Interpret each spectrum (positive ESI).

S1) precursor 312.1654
big peaks (over 33%): 131.051 [C6H11OS+ (loss of C10H15NO2)]	141.071	169.067 [C9H13OS+ (loss of C7H13NO2)]	197.062 [C10H13O2S+ (loss of C6H13NO)]	227.074 [C11H15O3S+ (loss of C5H11N)]
mid-size peaks (8 to 33%): 103.055	105.037 [C4H9OS+]	112.076 [C6H10NO+]	115.058 [C6H11S+ (loss of C10H15NO3)]	142.075	159.045 [C10H7O2+ (loss of C6H19NOS)]	170.070	198.064	199.080 [C10H15O2S+ (loss of C6H11NO)]	200.079	228.078
small peaks (up to 8%): 109.105	147.083 [C7H15OS+ (loss of C9H11NO2)]	149.060 [C9H9O2+ (loss of C7H17NOS)]	196.210	197.018	207.036	208.210	211.071	212.079	223.199	225.043	238.113
Ion formula probably C16H26NO3S+. Estimated probability 0.63. Retention time: 8.5 min.

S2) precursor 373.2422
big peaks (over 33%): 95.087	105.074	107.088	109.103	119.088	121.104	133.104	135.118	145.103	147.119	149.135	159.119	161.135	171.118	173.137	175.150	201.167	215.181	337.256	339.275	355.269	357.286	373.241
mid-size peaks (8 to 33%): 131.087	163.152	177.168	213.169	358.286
Ion formula probably C17H33N4O5+. The call may need more than this one scan. Some main peaks are unassigned, so the spectrum may be mixed. Retention time: 8.5 min.

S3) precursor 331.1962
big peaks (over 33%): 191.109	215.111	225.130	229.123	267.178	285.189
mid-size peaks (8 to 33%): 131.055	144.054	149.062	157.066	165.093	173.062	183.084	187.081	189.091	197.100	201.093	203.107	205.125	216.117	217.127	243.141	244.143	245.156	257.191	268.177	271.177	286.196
Neutral losses: CH2O2 to 285.189, CH2O2 + H2O to 267.178. Retention time: 8.6 min.

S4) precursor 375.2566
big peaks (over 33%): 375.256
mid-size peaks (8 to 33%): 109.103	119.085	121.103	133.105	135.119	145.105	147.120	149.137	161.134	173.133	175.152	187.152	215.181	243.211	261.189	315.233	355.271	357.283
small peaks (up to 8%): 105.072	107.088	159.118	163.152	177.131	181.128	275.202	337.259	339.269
Neutral losses: C2H4O2 to 315.233. By mass alone: 119.085 C9H11+. Retention time: 8.7 min.

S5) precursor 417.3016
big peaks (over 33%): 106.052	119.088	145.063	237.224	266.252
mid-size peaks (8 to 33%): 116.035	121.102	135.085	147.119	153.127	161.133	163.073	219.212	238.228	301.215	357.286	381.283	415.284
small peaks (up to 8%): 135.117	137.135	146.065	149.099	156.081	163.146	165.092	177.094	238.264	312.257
By mass alone: 161.133 C12H17+, 156.081 C11H10N+, 135.117 C10H15+. Retention time: 8.9 min.

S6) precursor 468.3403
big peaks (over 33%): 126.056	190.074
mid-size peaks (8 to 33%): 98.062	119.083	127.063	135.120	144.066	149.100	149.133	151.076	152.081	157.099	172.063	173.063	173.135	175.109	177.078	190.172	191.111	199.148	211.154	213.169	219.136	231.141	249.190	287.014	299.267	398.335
By mass alone: 149.133 C11H17+, 126.056 C6H8NO2+. Retention time: 9.0 min.

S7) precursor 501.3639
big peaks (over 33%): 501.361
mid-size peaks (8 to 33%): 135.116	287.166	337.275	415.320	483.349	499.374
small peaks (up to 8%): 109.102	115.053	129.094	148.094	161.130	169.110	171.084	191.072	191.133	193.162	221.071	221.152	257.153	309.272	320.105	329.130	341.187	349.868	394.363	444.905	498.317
By mass alone: 135.116 C10H15+, 109.102 C8H13+. Retention time: 9.0 min.

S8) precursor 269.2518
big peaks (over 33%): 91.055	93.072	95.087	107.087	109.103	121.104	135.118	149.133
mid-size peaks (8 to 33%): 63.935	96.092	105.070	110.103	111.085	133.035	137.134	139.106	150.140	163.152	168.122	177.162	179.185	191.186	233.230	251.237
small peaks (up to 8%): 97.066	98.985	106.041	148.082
Neutral losses: 2 H2O to 233.230. Retention time: 9.1 min.

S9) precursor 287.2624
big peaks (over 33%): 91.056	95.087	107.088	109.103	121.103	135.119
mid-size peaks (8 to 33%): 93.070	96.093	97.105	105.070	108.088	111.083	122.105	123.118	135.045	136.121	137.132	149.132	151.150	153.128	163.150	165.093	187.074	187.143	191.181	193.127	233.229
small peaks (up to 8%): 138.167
Unknown. Retention time: 9.1 min.

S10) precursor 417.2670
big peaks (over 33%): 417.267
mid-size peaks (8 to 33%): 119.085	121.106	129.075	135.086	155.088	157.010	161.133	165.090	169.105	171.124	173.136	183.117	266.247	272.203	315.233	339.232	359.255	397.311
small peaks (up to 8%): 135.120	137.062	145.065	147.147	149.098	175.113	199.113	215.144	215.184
By mass alone: 161.133 C12H17+, 119.085 C9H11+. Retention time: 9.1 min.

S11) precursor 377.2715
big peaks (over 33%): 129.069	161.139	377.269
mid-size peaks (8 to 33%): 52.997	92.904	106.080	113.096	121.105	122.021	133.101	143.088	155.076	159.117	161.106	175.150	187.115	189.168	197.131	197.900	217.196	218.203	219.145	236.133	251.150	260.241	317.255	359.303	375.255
By mass alone: 161.139 C6H17N4O+, 159.117 C12H15+, 133.101 C10H13+. Retention time: 9.2 min.

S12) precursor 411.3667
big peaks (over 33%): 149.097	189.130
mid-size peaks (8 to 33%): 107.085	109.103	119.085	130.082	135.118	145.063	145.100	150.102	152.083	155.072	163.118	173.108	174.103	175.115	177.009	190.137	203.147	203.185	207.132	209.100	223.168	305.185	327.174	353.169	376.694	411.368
By mass alone: 119.085 C9H11+, 107.085 C8H11+. Retention time: 9.2 min.

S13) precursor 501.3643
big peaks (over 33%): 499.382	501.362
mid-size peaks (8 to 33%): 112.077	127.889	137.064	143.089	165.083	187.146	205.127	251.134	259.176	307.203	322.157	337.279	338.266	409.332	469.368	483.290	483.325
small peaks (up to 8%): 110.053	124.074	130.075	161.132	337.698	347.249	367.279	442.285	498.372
By mass alone: 161.132 C12H17+. Retention time: 9.3 min.

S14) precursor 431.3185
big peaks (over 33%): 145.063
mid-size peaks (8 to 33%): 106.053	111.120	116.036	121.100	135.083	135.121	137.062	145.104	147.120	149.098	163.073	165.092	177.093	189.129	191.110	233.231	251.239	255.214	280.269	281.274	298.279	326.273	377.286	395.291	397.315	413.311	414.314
Ion formula probably C27H43O4+. A better scan would help confirm this. Some main peaks are unassigned, so the spectrum may be mixed. Retention time: 9.3 min.

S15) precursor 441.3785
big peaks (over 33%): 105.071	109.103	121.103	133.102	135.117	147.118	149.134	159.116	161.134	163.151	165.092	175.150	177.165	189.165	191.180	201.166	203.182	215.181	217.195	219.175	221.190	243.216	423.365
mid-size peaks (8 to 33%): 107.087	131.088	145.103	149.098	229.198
Neutral losses: H2O to 423.365. By mass alone: 159.116 C12H15+, 147.118 C11H15+, 135.117 C10H15+, 107.087 C8H11+. Retention time: 9.3 min.

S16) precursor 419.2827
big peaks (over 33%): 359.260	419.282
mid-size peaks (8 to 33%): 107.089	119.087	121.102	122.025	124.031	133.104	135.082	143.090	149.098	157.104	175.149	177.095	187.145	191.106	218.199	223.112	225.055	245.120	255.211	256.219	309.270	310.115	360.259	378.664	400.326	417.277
Ion formula probably C25H39O5+. A better scan would help confirm this. Some main peaks are unassigned, so the spectrum may be mixed. Retention time: 9.4 min.

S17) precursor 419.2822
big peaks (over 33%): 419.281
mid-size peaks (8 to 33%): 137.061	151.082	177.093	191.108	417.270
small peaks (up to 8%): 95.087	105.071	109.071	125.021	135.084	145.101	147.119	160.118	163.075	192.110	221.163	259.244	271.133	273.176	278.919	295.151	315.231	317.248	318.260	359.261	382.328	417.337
Ion formula probably C25H39O5+. A better scan would help confirm this. Retention time: 9.5 min.

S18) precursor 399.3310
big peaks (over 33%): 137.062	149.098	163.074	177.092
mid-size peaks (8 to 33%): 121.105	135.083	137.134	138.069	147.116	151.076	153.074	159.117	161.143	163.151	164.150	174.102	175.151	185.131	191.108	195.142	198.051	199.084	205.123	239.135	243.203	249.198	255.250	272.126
By mass alone: 159.117 C12H15+, 147.116 C11H15+. Retention time: 9.6 min.

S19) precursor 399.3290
big peaks (over 33%): 137.061 [C8H9O2+]	163.074 [C10H11O2+]	177.090 [C11H13O2+]	191.106 [C12H15O2+]
mid-size peaks (8 to 33%): 97.065 [C6H9O+]	107.083	109.067	109.101 [C8H13+]	121.105	137.131 [C10H17+]	145.104	147.116 [C11H15+]	149.096 [C10H13O+]	150.099	151.078	151.113 [C10H15O+]	159.116 [C12H15+]	161.135	189.005	192.139	209.130	253.137	264.270	265.275	271.249	272.130	301.172	375.143
Ion formula probably C27H43O2+. A better scan would help confirm this. Estimated probability 0.67. Retention time: 9.6 min.
Possible structures for C27H44O3 [M+H-H2O]+ (probability): Tacalcitol, C=C1C(=CC=C2CCCC3(C)C2CCC3C(C)CCC(O)C(C)C)CC(O)CC1O, p=0.16 | other, p=0.84

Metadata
The study covers: Homo sapiens, Rattus norvegicus
Mass spectrometer: maXis
Preparation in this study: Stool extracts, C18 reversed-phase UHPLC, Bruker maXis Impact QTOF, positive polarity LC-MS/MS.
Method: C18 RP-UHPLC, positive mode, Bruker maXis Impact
Material: stool
Dataset: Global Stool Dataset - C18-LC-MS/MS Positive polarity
